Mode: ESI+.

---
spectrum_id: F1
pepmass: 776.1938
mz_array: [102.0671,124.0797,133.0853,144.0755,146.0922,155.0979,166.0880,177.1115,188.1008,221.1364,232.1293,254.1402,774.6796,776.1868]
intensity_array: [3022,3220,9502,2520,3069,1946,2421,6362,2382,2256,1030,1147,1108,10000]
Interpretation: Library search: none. Formula: undetermined. Fragments with one fitting formula: 144.0755 C5H10N3O2+. Elutes at 6.1 min.

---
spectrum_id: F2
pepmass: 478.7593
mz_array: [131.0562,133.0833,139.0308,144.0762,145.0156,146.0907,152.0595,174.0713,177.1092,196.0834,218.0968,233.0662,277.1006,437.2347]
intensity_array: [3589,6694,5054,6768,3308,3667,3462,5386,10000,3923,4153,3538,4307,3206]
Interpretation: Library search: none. Formula: undetermined. Fragments with one fitting formula: 146.0907 C5H12N3O2+. Elutes at 5.6 min.

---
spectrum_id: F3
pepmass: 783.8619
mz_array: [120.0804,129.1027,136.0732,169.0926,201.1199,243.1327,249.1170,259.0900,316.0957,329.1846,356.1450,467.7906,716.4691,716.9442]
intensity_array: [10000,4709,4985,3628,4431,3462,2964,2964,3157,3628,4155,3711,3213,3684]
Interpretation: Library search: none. Formula: undetermined. Fragments with one fitting formula: 129.1027 C6H13N2O+, 120.0804 C8H10N+. Elutes at 7.4 min.

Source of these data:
Species: Homo sapiens
MS platform: maXis
Sample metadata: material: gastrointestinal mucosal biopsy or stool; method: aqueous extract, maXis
Data set: Human dataset
Keywords: Human, Gastrointestinal tract
